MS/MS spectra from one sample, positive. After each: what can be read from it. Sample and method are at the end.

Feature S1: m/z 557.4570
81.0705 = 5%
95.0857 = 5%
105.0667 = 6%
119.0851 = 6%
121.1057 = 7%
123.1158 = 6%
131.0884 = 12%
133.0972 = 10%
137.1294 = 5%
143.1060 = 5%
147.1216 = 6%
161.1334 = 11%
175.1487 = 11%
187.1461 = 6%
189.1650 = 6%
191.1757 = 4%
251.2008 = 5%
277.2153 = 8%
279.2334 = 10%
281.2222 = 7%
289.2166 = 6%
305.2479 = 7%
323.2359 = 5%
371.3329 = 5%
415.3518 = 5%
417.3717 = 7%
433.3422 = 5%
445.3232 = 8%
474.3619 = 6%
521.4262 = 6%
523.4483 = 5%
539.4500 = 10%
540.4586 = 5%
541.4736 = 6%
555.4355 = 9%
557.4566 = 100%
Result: Best ion formula, uncertain: C36H61O4+. Observed at 11.7 min.

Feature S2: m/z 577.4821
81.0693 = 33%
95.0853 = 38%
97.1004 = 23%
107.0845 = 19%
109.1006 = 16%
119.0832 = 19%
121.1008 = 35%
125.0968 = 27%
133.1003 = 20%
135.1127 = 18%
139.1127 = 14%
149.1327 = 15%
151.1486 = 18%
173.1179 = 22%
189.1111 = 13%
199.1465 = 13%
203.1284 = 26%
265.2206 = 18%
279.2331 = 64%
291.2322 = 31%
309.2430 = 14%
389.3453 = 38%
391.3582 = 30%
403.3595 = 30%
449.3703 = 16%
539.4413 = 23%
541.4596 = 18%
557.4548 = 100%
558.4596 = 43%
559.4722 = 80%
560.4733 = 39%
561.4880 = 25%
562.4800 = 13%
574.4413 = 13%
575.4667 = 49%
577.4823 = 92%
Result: Best ion formula, uncertain: C36H65O5+. Observed at 11.7 min.

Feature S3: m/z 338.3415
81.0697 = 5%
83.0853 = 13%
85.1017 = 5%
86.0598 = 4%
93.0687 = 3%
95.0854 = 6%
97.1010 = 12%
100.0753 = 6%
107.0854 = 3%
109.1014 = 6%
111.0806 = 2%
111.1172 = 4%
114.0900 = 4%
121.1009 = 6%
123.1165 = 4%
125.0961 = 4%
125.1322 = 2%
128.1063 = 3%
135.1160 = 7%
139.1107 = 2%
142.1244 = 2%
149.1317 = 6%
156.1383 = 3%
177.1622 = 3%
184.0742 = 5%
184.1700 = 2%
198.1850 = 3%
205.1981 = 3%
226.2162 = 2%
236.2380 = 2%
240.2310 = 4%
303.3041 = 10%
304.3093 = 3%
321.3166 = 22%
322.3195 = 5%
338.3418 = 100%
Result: The ion is C22H44NO+. Class: Fatty Acyls. Observed at 11.7 min.
Peaks:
- m/z 338.3418 C22H44NO+ precursor
- m/z 303.3041 C22H39+
- m/z 240.2310 C15H30NO+
- m/z 226.2162 C14H28NO+
- m/z 198.1850 C12H24NO+
- m/z 184.1700 C11H22NO+
- m/z 156.1383 C9H18NO+
- m/z 149.1317 C11H17+
- m/z 139.1107 C9H15O+
- m/z 135.1160 C10H15+
- m/z 128.1063 C7H14NO+
- m/z 125.1322 C9H17+
- m/z 125.0961 C8H13O+
- m/z 123.1165 C9H15+
- m/z 121.1009 C9H13+
- m/z 111.1172 C8H15+
- m/z 111.0806 C7H11O+
- m/z 109.1014 C8H13+
- m/z 107.0854 C8H11+
- m/z 100.0753 C5H10NO+
- m/z 97.1010 C7H13+
- m/z 95.0854 C7H11+
- m/z 93.0687 C7H9+
- m/z 86.0598 C4H8NO+
- m/z 85.1017 C6H13+
- m/z 83.0853 C6H11+
- m/z 81.0697 C6H9+

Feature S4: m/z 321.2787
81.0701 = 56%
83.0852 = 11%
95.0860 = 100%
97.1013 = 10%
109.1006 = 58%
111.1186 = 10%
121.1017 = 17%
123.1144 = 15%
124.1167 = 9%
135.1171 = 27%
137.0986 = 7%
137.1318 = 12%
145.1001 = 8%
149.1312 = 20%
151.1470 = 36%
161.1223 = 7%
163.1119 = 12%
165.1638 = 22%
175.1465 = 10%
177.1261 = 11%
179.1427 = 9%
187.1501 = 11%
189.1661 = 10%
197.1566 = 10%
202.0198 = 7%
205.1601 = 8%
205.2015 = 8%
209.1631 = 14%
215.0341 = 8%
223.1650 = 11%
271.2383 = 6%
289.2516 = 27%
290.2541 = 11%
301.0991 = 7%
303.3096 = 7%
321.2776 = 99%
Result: Ion C21H37O2+, likely [M+H]+ of C21H36O2; structure open. Observed at 11.7 min.
Peaks:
- m/z 321.2776 C21H37O2+ precursor
- m/z 289.2516 C20H33O+
- m/z 179.1427 C12H19O+
- m/z 177.1261 C12H17O+
- m/z 165.1638 C12H21+
- m/z 163.1119 C11H15O+
- m/z 151.1470 C11H19+
- m/z 145.1001 C11H13+
- m/z 137.1318 C10H17+
- m/z 135.1171 C10H15+
- m/z 121.1017 C9H13+
- m/z 109.1006 C8H13+
- m/z 97.1013 C7H13+
- m/z 95.0860 C7H11+
- m/z 83.0852 C6H11+
- m/z 81.0701 C6H9+

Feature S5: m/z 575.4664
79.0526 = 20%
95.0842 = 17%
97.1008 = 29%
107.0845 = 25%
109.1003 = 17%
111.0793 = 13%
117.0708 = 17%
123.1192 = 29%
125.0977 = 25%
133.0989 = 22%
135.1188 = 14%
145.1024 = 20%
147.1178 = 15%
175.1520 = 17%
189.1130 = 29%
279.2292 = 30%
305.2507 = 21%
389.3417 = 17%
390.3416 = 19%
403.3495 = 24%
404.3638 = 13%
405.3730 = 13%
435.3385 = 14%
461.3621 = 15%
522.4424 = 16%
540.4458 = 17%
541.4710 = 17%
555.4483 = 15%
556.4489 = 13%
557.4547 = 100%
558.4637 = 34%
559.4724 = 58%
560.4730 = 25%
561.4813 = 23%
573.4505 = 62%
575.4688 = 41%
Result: The ion is C36H63O5+. A better scan would help confirm this. Observed at 11.7 min.

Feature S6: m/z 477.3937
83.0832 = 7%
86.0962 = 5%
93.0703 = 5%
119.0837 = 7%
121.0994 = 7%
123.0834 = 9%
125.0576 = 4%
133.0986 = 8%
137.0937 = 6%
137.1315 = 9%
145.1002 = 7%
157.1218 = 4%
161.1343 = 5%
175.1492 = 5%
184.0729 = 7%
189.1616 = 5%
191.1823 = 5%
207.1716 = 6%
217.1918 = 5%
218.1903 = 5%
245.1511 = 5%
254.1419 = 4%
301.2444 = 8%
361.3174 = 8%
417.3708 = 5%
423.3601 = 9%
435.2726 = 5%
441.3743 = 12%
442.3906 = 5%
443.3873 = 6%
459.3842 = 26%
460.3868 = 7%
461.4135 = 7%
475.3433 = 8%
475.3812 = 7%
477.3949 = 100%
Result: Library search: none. No formula scored well. Fragments with one fitting formula: 157.1218 C9H17O2+, 86.0962 C5H12N+. Observed at 11.7 min.

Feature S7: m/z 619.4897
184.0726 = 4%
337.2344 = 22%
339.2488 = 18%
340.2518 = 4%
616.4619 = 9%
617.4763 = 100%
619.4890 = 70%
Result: Best ion formula, uncertain: C36H68NaO6+. A better scan would help confirm this. Observed at 11.8 min.

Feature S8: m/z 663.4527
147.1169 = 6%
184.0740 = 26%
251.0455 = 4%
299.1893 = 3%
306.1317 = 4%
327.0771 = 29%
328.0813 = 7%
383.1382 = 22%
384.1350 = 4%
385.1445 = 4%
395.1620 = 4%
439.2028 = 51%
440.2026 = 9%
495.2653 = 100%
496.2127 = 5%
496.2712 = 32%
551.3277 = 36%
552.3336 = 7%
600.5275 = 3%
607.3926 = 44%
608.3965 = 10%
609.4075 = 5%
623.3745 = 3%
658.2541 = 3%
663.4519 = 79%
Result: [M+H]+ of C42H63O4P; probably Tris(2,4-di-tert-butylphenyl)phosphate, CC(C)(C)c1ccc(OP(=O)(Oc2ccc(C(C)(C)C)cc2C(C)(C)C)Oc2ccc(C(C)(C)C)cc2C(C)(C)C)c(C(C)(C)C)c1 or a near isomer. Class: Organic phosphoric acids and derivatives. Observed at 11.8 min.
Peaks:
- m/z 663.4519 C42H64O4P+ precursor
- m/z 609.4075 C38H58O4P+
- m/z 551.3277 C34H48O4P+
- m/z 495.2653 C30H40O4P+
- m/z 439.2028 C26H32O4P+
- m/z 327.0771 C18H16O4P+
- m/z 251.0455 C12H12O4P+
- m/z 147.1169 C11H15+
Ranked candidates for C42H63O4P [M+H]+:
- 0.43 Tris(2,4-di-tert-butylphenyl)phosphate, CC(C)(C)c1ccc(OP(=O)(Oc2ccc(C(C)(C)C)cc2C(C)(C)C)Oc2ccc(C(C)(C)C)cc2C(C)(C)C)c(C(C)(C)C)c1
- 0.57 something else

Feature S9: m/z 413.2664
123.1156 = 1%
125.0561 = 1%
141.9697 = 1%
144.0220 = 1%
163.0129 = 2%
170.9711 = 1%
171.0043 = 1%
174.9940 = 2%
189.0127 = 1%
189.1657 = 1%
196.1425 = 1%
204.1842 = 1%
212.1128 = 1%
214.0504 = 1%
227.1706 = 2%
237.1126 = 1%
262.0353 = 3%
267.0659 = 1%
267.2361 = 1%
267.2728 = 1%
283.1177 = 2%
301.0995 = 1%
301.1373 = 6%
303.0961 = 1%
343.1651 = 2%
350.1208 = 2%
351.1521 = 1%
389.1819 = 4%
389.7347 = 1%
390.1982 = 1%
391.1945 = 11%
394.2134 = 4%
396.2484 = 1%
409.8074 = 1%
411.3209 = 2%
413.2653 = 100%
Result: Best ion formula, uncertain: C24H38NaO4+. Observed at 11.8 min.

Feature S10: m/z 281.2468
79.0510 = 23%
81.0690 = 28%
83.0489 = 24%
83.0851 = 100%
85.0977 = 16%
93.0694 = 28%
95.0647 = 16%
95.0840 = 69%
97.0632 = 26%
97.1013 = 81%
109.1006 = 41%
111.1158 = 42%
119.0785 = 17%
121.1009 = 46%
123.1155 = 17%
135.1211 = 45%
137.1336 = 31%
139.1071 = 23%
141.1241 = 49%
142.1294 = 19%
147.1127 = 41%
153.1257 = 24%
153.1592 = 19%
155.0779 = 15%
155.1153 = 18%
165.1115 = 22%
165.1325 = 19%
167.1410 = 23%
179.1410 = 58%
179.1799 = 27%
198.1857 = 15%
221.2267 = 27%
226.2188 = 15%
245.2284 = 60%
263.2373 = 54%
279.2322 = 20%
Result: The ion is C18H33O2+. May be an in-source fragment. Much of the strong signal is not assigned to this ion. Observed at 11.9 min.

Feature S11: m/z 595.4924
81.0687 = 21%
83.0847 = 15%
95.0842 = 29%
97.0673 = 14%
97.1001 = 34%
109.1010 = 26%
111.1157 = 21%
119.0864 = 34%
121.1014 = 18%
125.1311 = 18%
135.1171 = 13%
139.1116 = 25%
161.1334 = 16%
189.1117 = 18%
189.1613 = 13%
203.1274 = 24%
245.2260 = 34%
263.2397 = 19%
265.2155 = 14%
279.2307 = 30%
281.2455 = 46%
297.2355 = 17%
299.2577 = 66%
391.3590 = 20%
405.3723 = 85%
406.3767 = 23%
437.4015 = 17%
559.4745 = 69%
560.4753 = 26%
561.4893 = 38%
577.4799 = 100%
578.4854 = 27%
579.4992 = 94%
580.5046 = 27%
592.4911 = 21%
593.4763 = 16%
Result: The ion is C36H67O6+. Observed at 11.9 min.

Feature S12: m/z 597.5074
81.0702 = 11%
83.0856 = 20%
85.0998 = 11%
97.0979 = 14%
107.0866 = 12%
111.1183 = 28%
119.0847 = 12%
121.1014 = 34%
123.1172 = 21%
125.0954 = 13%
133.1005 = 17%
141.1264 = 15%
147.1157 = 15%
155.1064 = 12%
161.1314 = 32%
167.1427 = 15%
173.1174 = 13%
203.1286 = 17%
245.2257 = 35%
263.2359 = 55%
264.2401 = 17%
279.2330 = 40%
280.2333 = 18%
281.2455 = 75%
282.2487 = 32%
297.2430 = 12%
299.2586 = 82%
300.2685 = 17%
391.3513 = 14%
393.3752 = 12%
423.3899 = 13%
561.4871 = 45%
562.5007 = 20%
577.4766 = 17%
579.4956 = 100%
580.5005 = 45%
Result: The ion is C36H69O6+. A better scan would help confirm this. Observed at 12.0 min.

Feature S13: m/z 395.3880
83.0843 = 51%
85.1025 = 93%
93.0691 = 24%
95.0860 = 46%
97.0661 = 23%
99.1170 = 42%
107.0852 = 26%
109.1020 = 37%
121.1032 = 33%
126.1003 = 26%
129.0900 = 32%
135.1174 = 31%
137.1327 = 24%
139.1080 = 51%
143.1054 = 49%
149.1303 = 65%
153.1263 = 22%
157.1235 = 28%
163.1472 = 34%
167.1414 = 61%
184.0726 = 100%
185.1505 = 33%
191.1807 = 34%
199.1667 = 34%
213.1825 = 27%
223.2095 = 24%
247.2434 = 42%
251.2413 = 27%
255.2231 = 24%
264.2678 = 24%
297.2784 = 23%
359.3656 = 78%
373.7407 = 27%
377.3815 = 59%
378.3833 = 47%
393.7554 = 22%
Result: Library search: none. No formula scored well. Mass differences fit 2 H2O to 359.3656. Fragments with one fitting formula: 137.1327 C10H17+, 107.0852 C8H11+, 99.1170 C7H15+. Observed at 12.0 min.

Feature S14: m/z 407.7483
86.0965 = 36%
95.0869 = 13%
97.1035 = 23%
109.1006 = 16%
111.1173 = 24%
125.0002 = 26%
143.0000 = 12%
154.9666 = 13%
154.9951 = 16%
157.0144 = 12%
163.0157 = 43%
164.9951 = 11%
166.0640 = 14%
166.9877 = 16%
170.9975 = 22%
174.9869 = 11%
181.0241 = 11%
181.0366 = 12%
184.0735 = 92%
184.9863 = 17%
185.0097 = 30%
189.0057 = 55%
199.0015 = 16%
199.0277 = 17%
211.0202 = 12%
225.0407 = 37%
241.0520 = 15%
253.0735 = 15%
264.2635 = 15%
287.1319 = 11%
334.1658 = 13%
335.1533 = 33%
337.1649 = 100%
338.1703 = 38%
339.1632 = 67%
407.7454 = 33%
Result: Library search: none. No formula scored well. Fragments with one fitting formula: 109.1006 C8H13+, 86.0965 C5H12N+. Observed at 12.1 min.

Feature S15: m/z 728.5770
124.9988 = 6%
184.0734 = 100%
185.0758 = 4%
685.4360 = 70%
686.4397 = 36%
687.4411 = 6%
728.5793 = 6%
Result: Best ion formula, uncertain: C41H80N2O6P+. The selected precursor is its M+1 isotope peak. Observed at 12.1 min.

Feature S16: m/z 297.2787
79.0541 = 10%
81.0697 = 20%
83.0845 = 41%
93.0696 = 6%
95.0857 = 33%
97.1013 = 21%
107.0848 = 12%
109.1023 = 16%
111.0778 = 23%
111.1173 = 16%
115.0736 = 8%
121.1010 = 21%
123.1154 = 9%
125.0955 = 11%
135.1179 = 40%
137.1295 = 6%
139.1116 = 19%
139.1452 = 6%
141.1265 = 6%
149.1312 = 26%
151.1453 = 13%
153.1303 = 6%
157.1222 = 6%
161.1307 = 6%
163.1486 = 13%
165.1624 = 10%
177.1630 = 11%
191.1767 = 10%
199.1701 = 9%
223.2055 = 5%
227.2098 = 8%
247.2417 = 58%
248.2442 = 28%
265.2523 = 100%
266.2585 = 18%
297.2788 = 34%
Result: Ion C19H37O2+, likely [M+H]+ of C19H36O2; structure open. Class: Fatty Acyls. Observed at 12.1 min.
Peaks:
- m/z 297.2788 C19H37O2+ precursor
- m/z 265.2523 C18H33O+
- m/z 247.2417 C18H31+
- m/z 223.2055 C15H27O+
- m/z 163.1486 C12H19+
- m/z 157.1222 C9H17O2+
- m/z 149.1312 C11H17+
- m/z 141.1265 C9H17O+
- m/z 139.1116 C9H15O+
- m/z 125.0955 C8H13O+
- m/z 121.1010 C9H13+
- m/z 111.1173 C8H15+
- m/z 107.0848 C8H11+
- m/z 97.1013 C7H13+
- m/z 95.0857 C7H11+
- m/z 93.0696 C7H9+
- m/z 83.0845 C6H11+
- m/z 81.0697 C6H9+
- m/z 79.0541 C6H7+

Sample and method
Species: Homo sapiens
MS platform: maXis 4G
Preparation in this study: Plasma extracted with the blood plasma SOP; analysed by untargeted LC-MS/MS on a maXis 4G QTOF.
Material: blood plasma
Clinical group: healthy
Project: Nobel twin study blood plasma
